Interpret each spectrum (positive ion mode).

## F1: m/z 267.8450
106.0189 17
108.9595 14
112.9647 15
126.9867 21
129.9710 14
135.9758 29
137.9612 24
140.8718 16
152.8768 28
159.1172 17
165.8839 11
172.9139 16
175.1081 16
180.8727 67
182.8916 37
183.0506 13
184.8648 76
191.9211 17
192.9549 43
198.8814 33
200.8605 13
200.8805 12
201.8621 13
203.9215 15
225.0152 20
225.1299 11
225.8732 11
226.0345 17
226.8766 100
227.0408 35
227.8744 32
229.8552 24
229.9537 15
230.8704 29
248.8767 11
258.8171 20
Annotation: Reads as inorganic or metal-containing ion. Confidence 0.65. Eluted at 539 s.

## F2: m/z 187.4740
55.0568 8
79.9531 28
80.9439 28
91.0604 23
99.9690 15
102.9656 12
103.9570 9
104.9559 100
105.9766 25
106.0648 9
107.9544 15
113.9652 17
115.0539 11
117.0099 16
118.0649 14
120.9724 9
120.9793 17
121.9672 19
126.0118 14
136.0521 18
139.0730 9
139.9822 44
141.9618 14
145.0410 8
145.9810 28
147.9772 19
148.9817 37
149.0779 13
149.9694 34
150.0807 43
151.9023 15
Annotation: No confident formula. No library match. Eluted at 525 s.

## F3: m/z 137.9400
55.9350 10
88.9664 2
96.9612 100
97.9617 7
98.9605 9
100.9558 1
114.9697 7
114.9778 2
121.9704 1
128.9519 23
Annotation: Reads as inorganic or metal-containing ion. Confidence 0.80. Eluted at 514 s.

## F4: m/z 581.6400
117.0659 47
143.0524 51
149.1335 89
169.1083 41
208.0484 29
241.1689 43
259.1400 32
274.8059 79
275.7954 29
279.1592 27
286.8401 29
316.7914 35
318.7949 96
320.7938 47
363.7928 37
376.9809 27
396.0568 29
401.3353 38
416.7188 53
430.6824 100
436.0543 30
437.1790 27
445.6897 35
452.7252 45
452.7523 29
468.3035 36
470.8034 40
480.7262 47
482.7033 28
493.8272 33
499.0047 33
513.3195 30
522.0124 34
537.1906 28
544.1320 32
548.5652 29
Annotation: By mass alone: 169.1083 C7H13N4O+, 149.1335 C11H17+, 117.0659 C4H9N2O2+. No confident formula. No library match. Eluted at 521 s.

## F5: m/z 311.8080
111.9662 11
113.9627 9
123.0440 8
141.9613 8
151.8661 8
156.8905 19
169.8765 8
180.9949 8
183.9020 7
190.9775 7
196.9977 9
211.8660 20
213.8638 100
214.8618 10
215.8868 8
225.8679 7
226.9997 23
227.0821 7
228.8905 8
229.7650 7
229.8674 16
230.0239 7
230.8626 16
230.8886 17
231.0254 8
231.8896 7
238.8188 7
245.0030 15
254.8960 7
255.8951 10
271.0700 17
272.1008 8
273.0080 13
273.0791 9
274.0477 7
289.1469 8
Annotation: Reads as inorganic or metal-containing ion. Confidence 0.65. Eluted at 532 s.

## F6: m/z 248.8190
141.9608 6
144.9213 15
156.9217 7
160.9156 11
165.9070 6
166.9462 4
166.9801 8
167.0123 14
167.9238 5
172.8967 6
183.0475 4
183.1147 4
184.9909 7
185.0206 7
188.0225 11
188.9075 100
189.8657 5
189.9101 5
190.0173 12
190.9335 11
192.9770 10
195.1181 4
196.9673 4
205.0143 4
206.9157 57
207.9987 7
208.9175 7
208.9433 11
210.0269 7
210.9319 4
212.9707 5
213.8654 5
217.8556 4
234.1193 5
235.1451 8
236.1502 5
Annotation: Reads as inorganic or metal-containing ion. Confidence 0.65. Eluted at 521 s.

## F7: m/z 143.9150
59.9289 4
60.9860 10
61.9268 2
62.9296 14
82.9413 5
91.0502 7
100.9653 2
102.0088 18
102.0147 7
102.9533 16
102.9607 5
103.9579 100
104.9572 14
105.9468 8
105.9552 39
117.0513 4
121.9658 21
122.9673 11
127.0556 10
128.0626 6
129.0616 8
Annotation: Reads as inorganic or metal-containing ion. Confidence 0.80. Eluted at 527 s.

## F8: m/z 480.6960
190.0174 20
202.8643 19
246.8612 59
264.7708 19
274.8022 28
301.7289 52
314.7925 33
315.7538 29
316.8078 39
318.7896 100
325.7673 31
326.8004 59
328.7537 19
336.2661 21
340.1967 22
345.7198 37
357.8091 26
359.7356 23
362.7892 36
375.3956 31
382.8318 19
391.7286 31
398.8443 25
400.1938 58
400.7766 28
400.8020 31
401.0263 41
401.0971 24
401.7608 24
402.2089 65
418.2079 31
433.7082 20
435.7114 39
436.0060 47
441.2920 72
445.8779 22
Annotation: Reads as inorganic or metal-containing ion. Confidence 0.65. Eluted at 519 s.

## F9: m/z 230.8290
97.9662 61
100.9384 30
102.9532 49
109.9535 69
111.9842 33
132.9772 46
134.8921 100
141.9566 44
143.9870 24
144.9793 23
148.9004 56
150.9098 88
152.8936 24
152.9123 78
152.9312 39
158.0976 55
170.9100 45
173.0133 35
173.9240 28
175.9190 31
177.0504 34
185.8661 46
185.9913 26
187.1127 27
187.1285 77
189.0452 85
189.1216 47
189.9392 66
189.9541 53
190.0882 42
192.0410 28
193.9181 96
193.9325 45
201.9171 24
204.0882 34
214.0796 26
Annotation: Reads as inorganic or metal-containing ion. Confidence 0.65. Eluted at 523 s.

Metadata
Species: Lecanicillium psalliotae
Mass spectrometer: Xevo TQ MS
Strain: H35
Medium: coffee
Project: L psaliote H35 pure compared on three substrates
Tags: Hyperparasite fungi
